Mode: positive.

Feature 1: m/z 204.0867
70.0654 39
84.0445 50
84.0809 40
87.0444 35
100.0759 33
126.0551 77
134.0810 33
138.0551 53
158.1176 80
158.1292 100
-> Fragment formulas: 138.0551 C7H8NO2+, 126.0551 C6H8NO2+, 84.0445 C4H6NO+. Ion formula C8H14NO5+; adduct and structure open. (p = 1.00). RT 0.4 min.

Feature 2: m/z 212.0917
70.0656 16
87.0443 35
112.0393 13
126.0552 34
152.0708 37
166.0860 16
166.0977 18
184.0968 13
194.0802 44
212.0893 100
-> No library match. No confident formula. Mass differences fit H2O to 194.0802, CO to 184.0968, CH2O2 to 166.0860, C2H4O2 to 152.0708. Fragments with one fitting formula: 166.0977 C8H12N3O+, 152.0708 C8H10NO2+, 126.0552 C6H8NO2+, 112.0393 C5H6NO2+, 87.0443 C4H7O2+, 70.0656 C4H8N+. RT 0.4 min.

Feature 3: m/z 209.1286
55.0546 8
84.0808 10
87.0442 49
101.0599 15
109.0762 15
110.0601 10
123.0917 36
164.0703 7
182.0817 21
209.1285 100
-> Tentative composition C11H17N2O2+. (p = 0.78). RT 0.4 min.

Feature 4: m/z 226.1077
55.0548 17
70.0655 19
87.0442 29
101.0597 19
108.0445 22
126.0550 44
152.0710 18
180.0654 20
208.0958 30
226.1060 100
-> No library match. No confident formula. Mass differences fit C2H6O to 180.0654. Fragments with one fitting formula: 152.0710 C8H10NO2+, 126.0550 C6H8NO2+, 108.0445 C6H6NO+, 101.0597 C5H9O2+, 87.0442 C4H7O2+, 70.0655 C4H8N+, 55.0548 C4H7+. RT 0.4 min.

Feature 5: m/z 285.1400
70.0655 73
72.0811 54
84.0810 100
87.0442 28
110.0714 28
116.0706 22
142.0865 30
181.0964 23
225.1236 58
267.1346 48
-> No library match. No confident formula. Fragments with one fitting formula: 142.0865 C7H12NO2+, 110.0714 C5H8N3+, 84.0810 C5H10N+, 72.0811 C4H10N+, 70.0655 C4H8N+. RT 0.5 min.

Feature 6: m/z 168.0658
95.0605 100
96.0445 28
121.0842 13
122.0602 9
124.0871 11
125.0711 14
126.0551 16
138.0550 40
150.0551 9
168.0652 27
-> Assigned ions: 138.0550 C7H8NO2+, 96.0445 C5H6NO+. Tentative composition C8H10NO3+. RT 0.5 min.

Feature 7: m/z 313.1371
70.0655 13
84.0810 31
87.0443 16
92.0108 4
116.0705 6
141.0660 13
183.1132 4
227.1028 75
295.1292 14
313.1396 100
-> Tentative composition C14H21N2O6+. (p = 0.64). RT 0.5 min.

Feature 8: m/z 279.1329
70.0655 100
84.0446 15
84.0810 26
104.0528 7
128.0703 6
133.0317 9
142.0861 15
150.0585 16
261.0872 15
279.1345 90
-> Assigned ions: 142.0861 C7H12NO2+, 128.0703 C6H10NO2+, 84.0810 C5H10N+, 84.0446 C4H6NO+, 70.0655 C4H8N+. [M+H]+ of C14H18N2O4; a weak lead is prolyltyrosine, O=C(O)C(Cc1ccc(O)cc1)NC(=O)C1CCCN1 or something close to it. Likely class: Carboxylic acids and derivatives. (p = 0.64). RT 0.5 min.
Possible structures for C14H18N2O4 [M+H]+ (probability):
prolyltyrosine, O=C(O)C(Cc1ccc(O)cc1)NC(=O)C1CCCN1 0.64
none of these 0.36

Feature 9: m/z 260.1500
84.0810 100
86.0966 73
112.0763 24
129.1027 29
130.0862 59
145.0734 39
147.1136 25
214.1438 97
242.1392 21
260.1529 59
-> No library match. Candidate ion formulas, none certain: C12H22NO5+, score 0.89. The first would be C12H21NO5 as [M+H]+. Assuming C12H22NO5+: fragment formulas: 242.1392 C12H20NO4+, 214.1438 C11H20NO3+, 130.0862 C6H12NO2+, 112.0763 C6H10NO+, 86.0966 C5H12N+, 84.0810 C5H10N+. Mass differences fit H2O to 242.1392, CH2O2 to 214.1438. RT 0.5 min.

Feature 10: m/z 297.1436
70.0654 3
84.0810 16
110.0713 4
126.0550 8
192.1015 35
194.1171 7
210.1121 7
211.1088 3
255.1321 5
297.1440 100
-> Ion C14H21N2O5+, likely [M+H]+ of C14H20N2O5; structure open. This scan alone may not settle the call. (p = 0.85). RT 0.5 min.

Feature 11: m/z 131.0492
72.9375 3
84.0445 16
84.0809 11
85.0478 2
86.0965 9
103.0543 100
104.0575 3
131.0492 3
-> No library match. No confident formula. Mass differences fit CO to 103.0543. Fragments with one fitting formula: 103.0543 C8H7+, 84.0809 C5H10N+. RT 0.5 min.

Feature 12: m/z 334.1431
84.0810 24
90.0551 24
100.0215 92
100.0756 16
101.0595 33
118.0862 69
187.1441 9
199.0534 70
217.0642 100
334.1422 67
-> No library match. Candidate ion formulas, none certain: C13H24N3O5S+, score 0.84. The first would be C13H23N3O5S as [M+H]+. Fragments with one fitting formula: 118.0862 C5H12NO2+, 100.0756 C5H10NO+, 90.0551 C3H8NO2+, 84.0810 C5H10N+. RT 0.5 min.

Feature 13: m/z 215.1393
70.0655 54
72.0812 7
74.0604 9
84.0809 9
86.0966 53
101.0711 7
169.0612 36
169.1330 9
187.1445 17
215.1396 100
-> Ion C10H19N2O3+, likely [M+H]+ of C10H18N2O3; structure open. (p = 0.82). RT 0.5 min.
Possible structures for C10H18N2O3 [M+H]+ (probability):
CC(C)CC1NC(=O)C(C(C)O)NC1=O 0.06
H-Pro-Val-OH, CC(C)C(NC(=O)C1CCCN1)C(=O)O 0.04
none of these 0.90

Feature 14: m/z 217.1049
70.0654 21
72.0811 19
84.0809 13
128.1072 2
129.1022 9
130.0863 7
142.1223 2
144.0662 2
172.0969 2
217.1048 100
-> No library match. No confident formula. Fragments with one fitting formula: 172.0969 C8H14NO3+, 144.0662 C6H10NO3+, 84.0809 C5H10N+, 72.0811 C4H10N+, 70.0654 C4H8N+. RT 0.5 min.

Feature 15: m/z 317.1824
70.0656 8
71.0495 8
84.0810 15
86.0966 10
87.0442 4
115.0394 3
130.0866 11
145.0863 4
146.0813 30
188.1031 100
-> Tentative composition C13H25N4O5+. This scan alone may not settle the call. (p = 0.62). RT 0.5 min.

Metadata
Organism or sample type: Mus musculus
Acquired on: Q Exactive
Sample: treatment: vehicle (borate-buffered saline); time: day 62; social defeat: SHC; method: C18 reverse phase, positive mode, Q Exactive; setting: normal light:dark cycle; material: feces; latitude and longitude as deposited: 40.10 N, 107.25 W; strain: C57BL/6N
Title: ONR Primary - Stool
Keywords: GNPS, stool, sleep, metabolomics
